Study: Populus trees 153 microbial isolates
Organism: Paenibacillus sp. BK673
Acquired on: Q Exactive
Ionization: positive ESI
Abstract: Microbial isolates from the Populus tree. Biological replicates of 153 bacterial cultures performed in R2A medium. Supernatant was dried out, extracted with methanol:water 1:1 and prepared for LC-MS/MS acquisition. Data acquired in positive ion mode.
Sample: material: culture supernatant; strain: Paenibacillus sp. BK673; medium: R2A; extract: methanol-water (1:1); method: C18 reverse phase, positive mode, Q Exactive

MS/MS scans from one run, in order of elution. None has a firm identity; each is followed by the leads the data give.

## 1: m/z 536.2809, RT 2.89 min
128.1071: 754 C7H14NO+;
129.1024: 274;
136.0759: 140;
148.0606: 169 C5H10NO4+;
199.1807: 373 C11H23N2O+;
212.1285: 220 C11H18NO3+;
223.1808: 162 C13H23N2O+;
227.1758: 329 C12H23N2O2+;
241.1914: 999 C13H25N2O2+;
243.1343: 374 C11H19N2O4+;
251.1758: 191 C14H23N2O2+;
257.1499: 335 C12H21N2O4+;
261.1450: 339 C11H21N2O5+;
269.1864: 358 C14H25N2O3+;
277.1915: 149 C16H25N2O2+;
285.1450: 265 C13H21N2O5+;
325.2125: 247 C17H29N2O4+;
452.2397: 173 C22H34N3O7+
Result: Tentative composition C23H42N3O11+. A better scan would help confirm this.

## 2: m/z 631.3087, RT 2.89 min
199.1190: 43 C8H15N4O2+;
215.1182: 70 C13H15N2O+;
243.1131: 110 C14H15N2O2+;
364.1983: 61;
408.1922: 68 C23H26N3O4+;
469.2564: 72 C24H33N6O4+;
476.2298: 66 C25H34NO8+;
493.2562: 41;
511.2668: 999;
512.2698: 237;
595.2880: 62 C30H39N6O7+;
631.3088: 267 C30H43N6O9+ precursor
Result: Tentative composition C30H43N6O9+.

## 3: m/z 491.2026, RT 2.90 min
120.0809: 110;
136.0758: 427;
160.0759: 87 C10H10NO+;
162.0915: 114 C10H12NO+;
166.0865: 77 C9H12NO2+;
178.0864: 999 C10H12NO2+;
179.0898: 60;
213.1236: 60 C10H17N2O3+;
227.1030: 61 C10H15N2O4+;
229.1550: 373 C11H21N2O3+;
263.1393: 78 C14H19N2O3+;
312.1233: 58 C18H18NO4+;
325.1552: 83 C19H21N2O3+;
329.1499: 171 C18H21N2O4+;
344.1818: 72;
371.1606: 376 C20H23N2O5+;
372.1639: 58;
407.1606: 187 C23H23N2O5+
Result: Likely formula C24H30N2O9 ([M+H]+, ion C24H31N2O9+).

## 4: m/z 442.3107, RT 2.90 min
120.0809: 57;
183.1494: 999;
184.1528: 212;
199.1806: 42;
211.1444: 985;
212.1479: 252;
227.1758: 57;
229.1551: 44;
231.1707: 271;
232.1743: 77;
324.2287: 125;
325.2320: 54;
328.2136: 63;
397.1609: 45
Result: Tentative composition C22H41N4O5+. The selected precursor is its M+1 isotope peak.

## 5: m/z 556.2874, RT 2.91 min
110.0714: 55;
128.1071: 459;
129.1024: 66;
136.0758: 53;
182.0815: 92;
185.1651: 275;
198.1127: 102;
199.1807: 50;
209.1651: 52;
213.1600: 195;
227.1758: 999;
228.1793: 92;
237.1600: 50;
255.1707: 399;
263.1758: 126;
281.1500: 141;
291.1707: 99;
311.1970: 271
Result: By mass alone: 128.1071 C7H14NO+, 110.0714 C5H8N3+. Candidate ion formulas, none certain: C26H42N3O10+, score 0.14. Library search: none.

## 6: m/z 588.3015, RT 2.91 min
120.0809: 217;
129.1023: 188;
136.0759: 86;
166.0866: 647 C9H12NO2+;
169.1338: 662 C9H17N2O+;
175.1192: 264 C6H15N4O2+;
197.1287: 850 C10H17N2O2+;
209.0924: 182 C10H13N2O3+;
229.1187: 64 C10H17N2O4+;
243.1344: 64 C11H19N2O4+;
263.1395: 999 C14H19N2O3+;
264.1431: 113;
271.1768: 167 C12H23N4O3+;
302.1592: 86 C14H24NO6+;
326.1715: 647 C15H24N3O5+;
374.1717: 85 C19H24N3O5+;
392.1814: 63 C19H26N3O6+;
588.3051: 68 C29H42N5O8+ precursor
Result: [M+H]+ of C29H41N5O8; probably CC(C)C(NC(=O)C1CCCN1)C(=O)NC(CCC(=O)O)C(=O)N1CCCC1C(=O)NC(Cc1ccccc1)C(=O)O or a near isomer. Class: Polypeptides.
Chance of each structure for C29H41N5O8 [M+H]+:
- 78% CC(C)C(NC(=O)C1CCCN1)C(=O)NC(CCC(=O)O)C(=O)N1CCCC1C(=O)NC(Cc1ccccc1)C(=O)O
- 22% none of these

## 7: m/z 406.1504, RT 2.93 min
120.0809: 999;
128.1071: 552 C7H14NO+;
129.1024: 115;
132.1020: 118 C6H14NO2+;
166.0865: 107 C9H12NO2+;
188.0709: 198 C11H10NO2+;
205.0974: 108;
214.0713: 134 C9H12NO5+;
222.1129: 92 C12H16NO3+;
240.1024: 100 C15H14NO2+;
242.0662: 215 C10H12NO6+;
242.1179: 131 C15H16NO2+;
245.1862: 159;
268.0973: 158 C16H14NO3+;
286.1076: 171 C16H16NO4+;
287.1970: 443;
323.1970: 421;
371.2186: 131
Result: Tentative composition C20H24NO8+. A better scan would help confirm this.

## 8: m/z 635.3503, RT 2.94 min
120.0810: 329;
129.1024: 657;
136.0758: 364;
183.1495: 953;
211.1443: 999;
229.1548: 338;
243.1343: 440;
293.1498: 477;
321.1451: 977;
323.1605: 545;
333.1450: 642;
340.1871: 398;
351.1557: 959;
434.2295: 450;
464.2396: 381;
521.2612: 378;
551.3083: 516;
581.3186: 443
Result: Losses from the precursor: 3 H2O to 581.3186. Formula: undetermined. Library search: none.

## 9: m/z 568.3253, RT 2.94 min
110.0714: 46 C5H8N3+;
120.0809: 69;
129.1024: 86;
136.0759: 82;
157.1086: 92 C6H13N4O+;
213.1240: 42 C10H17N2O3+;
229.1552: 36 C11H21N2O3+;
259.1558: 128 C14H19N4O+;
287.1511: 80 C15H19N4O2+;
287.1968: 36 C14H27N2O4+;
295.1291: 40 C14H19N2O5+;
341.2191: 52 C16H29N4O4+;
452.2292: 55 C24H30N5O4+;
469.2565: 225 C24H33N6O4+;
470.2595: 42;
551.2983: 150 C29H39N6O5+;
552.3019: 44;
568.3252: 999 C29H42N7O5+ precursor
Result: Likely formula C29H41N7O5 ([M+H]+, ion C29H42N7O5+).
Chance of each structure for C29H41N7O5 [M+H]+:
- 17% CC(C)C(NC(=O)C(Cc1ccccc1)NC(=O)C(Cc1ccccc1)NC(=O)C(N)CCCNC(=N)N)C(=O)O (in silico)
- 83% none of these

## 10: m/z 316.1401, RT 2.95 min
120.0810: 89;
132.1021: 794 C6H14NO2+;
139.0391: 312 C7H7O3+;
156.0657: 244 C7H10NO3+;
166.0502: 97 C8H8NO3+;
167.0341: 212 C8H7O4+;
183.0767: 779;
184.0607: 491 C8H10NO4+;
184.0800: 166;
185.0447: 114 C8H9O5+;
202.0711: 77 C8H12NO5+;
206.1178: 55 C12H16NO2+;
234.1129: 104 C13H16NO3+;
252.1234: 999 C13H18NO4+;
253.1268: 102;
270.1340: 609 C13H20NO5+;
280.1185: 60 C14H18NO5+;
298.1289: 166 C14H20NO6+
Result: Likely formula C14H21NO7 ([M+H]+, ion C14H22NO7+).

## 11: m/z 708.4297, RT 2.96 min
129.1024: 111;
169.1339: 121 C9H17N2O+;
197.1286: 321 C10H17N2O2+;
213.1236: 999 C10H17N2O3+;
280.1663: 97 C14H22N3O3+;
296.1973: 309 C15H26N3O3+;
298.1766: 381;
369.2500: 153;
379.2348: 130 C19H31N4O4+;
395.2657: 173;
397.2452: 964;
398.2484: 131;
468.3191: 209 C23H42N5O5+;
478.3031: 320;
496.3136: 490 C24H42N5O6+;
497.3174: 90;
643.3452: 131;
644.3495: 162
Result: [M+H]+ of C34H57N7O9; probably CC(C)C(NC(=O)C(NC(=O)C1CCCN1C(=O)C(N)C(C)O)C(C)C)C(=O)NC(C(=O)N1CCCC1C(=O)N1CCCC1C(=O)O)C(C)C or a near isomer. Class: Polypeptides.
Chance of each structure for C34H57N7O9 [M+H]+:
- 79% CC(C)C(NC(=O)C(NC(=O)C1CCCN1C(=O)C(N)C(C)O)C(C)C)C(=O)NC(C(=O)N1CCCC1C(=O)N1CCCC1C(=O)O)C(C)C
- 21% none of these

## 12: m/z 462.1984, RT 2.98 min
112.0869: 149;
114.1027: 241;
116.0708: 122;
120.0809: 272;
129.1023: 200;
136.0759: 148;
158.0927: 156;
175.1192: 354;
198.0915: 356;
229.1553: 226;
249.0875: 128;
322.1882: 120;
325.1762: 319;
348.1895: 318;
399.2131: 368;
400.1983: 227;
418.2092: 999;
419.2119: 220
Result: Losses from the precursor: CO2 to 418.2092. By mass alone: 158.0927 C6H12N3O2+, 116.0708 C5H10NO2+, 114.1027 C5H12N3+, 112.0869 C5H10N3+. Formula: undetermined. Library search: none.

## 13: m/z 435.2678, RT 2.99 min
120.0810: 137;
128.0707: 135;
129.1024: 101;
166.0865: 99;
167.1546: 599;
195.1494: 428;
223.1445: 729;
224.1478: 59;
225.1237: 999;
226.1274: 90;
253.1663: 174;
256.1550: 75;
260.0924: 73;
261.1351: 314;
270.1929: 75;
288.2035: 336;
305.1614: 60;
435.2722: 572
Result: By mass alone: 167.1546 C10H19N2+, 128.0707 C6H10NO2+. Formula: undetermined. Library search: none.

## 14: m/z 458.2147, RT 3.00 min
104.0529: 90;
132.1021: 90 C6H14NO2+;
138.0550: 74 C7H8NO2+;
146.0636: 285;
169.1338: 130 C9H17N2O+;
197.1287: 114 C10H17N2O2+;
200.0555: 118 C8H10NO5+;
212.0921: 95 C10H14NO4+;
219.1132: 84 C12H15N2O2+;
237.1237: 230 C12H17N2O3+;
255.1343: 999 C12H19N2O4+;
256.1377: 83;
263.1394: 105 C14H19N2O3+;
281.1136: 394 C13H17N2O5+;
299.1242: 760 C13H19N2O6+;
325.1762: 130 C16H25N2O5+;
339.1377: 140;
360.1923: 226 C19H26N3O4+
Result: Tentative composition C20H32N3O9+. A better scan would help confirm this.

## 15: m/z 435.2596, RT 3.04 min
120.0810: 185;
128.0708: 126 C6H10NO2+;
129.1024: 88;
166.0864: 121 C9H12NO2+;
167.1545: 621 C10H19N2+;
189.0760: 298 C8H13O5+;
195.1494: 431 C11H19N2O+;
223.1445: 701 C12H19N2O2+;
225.1237: 999 C11H17N2O3+;
256.1546: 233 C13H22NO4+;
261.1352: 169 C13H17N4O2+;
286.1292: 164;
288.2036: 204;
302.1605: 118;
325.1762: 368 C16H25N2O5+;
326.1796: 188;
399.2134: 268;
400.2160: 182
Result: Likely formula C22H34N4O5 ([M+H]+, ion C22H35N4O5+). A better scan would help confirm this.

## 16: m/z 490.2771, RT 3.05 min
114.0915: 62 C6H12NO+;
116.0707: 425 C5H10NO2+;
128.1071: 232 C7H14NO+;
185.1650: 101 C10H21N2O+;
198.1127: 81 C10H16NO3+;
199.1806: 61 C11H23N2O+;
213.1600: 95 C11H21N2O2+;
227.1757: 999 C12H23N2O2+;
228.1793: 84;
229.1550: 107 C11H21N2O3+;
230.1390: 50 C11H20NO4+;
248.1496: 80 C11H22NO5+;
255.1706: 740 C13H23N2O3+;
256.1741: 75;
263.1758: 87 C15H23N2O2+;
291.1706: 92;
311.1968: 265 C16H27N2O4+;
359.1607: 57 C19H23N2O5+
Result: Tentative composition C22H40N3O9+. This spectrum alone may not be enough to confirm it.

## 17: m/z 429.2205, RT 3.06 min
116.0708: 48 C5H10NO2+;
120.0809: 54;
132.1021: 70 C6H14NO2+;
196.0946: 95 C8H15NNaO3+;
212.0920: 276 C10H14NO4+;
213.0956: 40;
252.0507: 77;
291.1680: 78 C14H24N2NaO3+;
296.1132: 140;
309.1788: 999 C14H26N2NaO4+;
310.1822: 88;
367.1454: 42;
383.1454: 97;
429.2215: 85 C18H34N2NaO8+ precursor
Result: Likely formula C18H34N2O8 ([M+Na]+, ion C18H34N2NaO8+). This ion alone may not settle the call.

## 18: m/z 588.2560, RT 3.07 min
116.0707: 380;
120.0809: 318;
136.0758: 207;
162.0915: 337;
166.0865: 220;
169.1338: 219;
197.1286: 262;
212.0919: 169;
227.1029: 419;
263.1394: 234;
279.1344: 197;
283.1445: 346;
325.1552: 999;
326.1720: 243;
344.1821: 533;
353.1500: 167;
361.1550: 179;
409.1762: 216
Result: By mass alone: 169.1338 C9H17N2O+, 116.0707 C5H10NO2+. Candidate ion formulas, none certain: C29H38N3O10+, score 0.13. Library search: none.

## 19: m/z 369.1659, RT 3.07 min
166.0864: 926 C9H12NO2+;
167.0897: 61;
181.1336: 62 C10H17N2O+;
210.0762: 999 C10H12NO4+;
211.0797: 73;
279.1706: 115 C15H23N2O3+;
323.1605: 45 C16H23N2O5+;
325.1761: 566 C16H25N2O5+;
326.1794: 75
Result: Likely formula C17H24N2O7 ([M+H]+, ion C17H25N2O7+). Class: Carboxylic acids and derivatives.

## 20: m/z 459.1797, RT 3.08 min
120.0809: 432;
144.0809: 121 C10H10N+;
150.0586: 165 C5H12NO2S+;
162.0916: 999 C10H12NO+;
163.0950: 66;
197.1285: 80 C10H17N2O2+;
212.0921: 72 C10H14NO4+;
214.1077: 83 C10H16NO4+;
255.1341: 104 C12H19N2O4+;
293.1321: 69 C15H21N2O2S+;
297.1272: 242 C14H21N2O3S+;
299.1245: 83 C13H19N2O6+;
311.1604: 100 C15H23N2O5+;
339.1378: 463 C16H23N2O4S+;
343.1324: 79 C15H23N2O5S+;
360.1922: 76;
375.1377: 165 C19H23N2O4S+;
405.1486: 64 C20H25N2O5S+
Result: Likely formula C20H30N2O8S ([M+H]+, ion C20H31N2O8S+).

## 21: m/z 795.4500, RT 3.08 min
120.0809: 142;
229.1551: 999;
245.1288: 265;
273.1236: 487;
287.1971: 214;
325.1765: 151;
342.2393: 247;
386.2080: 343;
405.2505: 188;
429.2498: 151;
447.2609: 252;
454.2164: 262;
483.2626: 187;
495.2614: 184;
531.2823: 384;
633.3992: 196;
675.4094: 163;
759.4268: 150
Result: Losses from the precursor: C6H10O5 to 633.3992. Formula: undetermined. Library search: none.

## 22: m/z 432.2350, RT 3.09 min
120.0809: 378;
129.1024: 241;
132.1021: 232 C6H14NO2+;
168.1021: 242 C9H14NO2+;
183.0767: 366 C8H11N2O3+;
184.0606: 557 C8H10NO4+;
201.1236: 315 C9H17N2O3+;
202.0712: 424 C8H12NO5+;
212.0922: 219 C10H14NO4+;
214.1076: 757 C10H16NO4+;
228.1234: 330 C11H18NO4+;
231.1708: 999 C11H23N2O3+;
240.0871: 359 C11H14NO5+;
255.1342: 326 C12H19N2O4+;
263.1393: 433;
283.1292: 994 C13H19N2O5+;
297.1448: 372 C14H21N2O5+;
339.1558: 233 C16H23N2O6+
Result: Likely formula C19H33N3O8 ([M+H]+, ion C19H34N3O8+).

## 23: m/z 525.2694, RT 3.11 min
120.0811: 48;
129.1024: 44;
136.0759: 107;
175.1192: 97 C6H15N4O2+;
235.1447: 96 C13H19N2O2+;
263.1395: 999 C14H19N2O3+;
264.1432: 104;
383.2408: 282;
406.2320: 95;
481.2782: 343;
482.2808: 69
Result: Tentative composition C28H37N4O6+. A better scan would help confirm this.

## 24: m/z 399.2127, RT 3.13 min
120.0809: 342;
129.1024: 47;
136.0758: 48;
189.0761: 62 C8H13O5+;
207.1131: 121 C11H15N2O2+;
212.0921: 58 C10H14NO4+;
216.1023: 160 C13H14NO2+;
222.1129: 56 C12H16NO3+;
226.1078: 82 C11H16NO4+;
229.1550: 56 C11H21N2O3+;
234.1128: 117 C13H16NO3+;
240.1234: 59 C12H18NO4+;
244.0972: 130;
262.1078: 142;
325.1761: 55 C16H25N2O5+;
336.1446: 999 C17H22NO6+;
337.1481: 120;
399.2141: 63 C19H31N2O7+ precursor
Result: Likely formula C19H30N2O7 ([M+H]+, ion C19H31N2O7+). A better scan would help confirm this.

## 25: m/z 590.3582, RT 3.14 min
116.0709: 80 C5H10NO2+;
120.0809: 106;
129.1024: 90;
136.0759: 135;
185.1652: 111 C10H21N2O+;
203.1029: 276 C8H15N2O4+;
213.1237: 314 C10H17N2O3+;
229.1550: 55 C11H21N2O3+;
233.1288: 907 C13H17N2O2+;
234.1326: 70;
241.1913: 63 C13H25N2O2+;
261.1238: 999 C14H17N2O3+;
262.1276: 99;
279.1346: 64 C14H19N2O4+;
281.1501: 349 C14H21N2O4+;
378.2030: 906 C19H28N3O5+;
379.2066: 129;
590.3593: 198 C30H48N5O7+ precursor
Result: Likely formula C30H47N5O7 ([M+H]+, ion C30H48N5O7+).
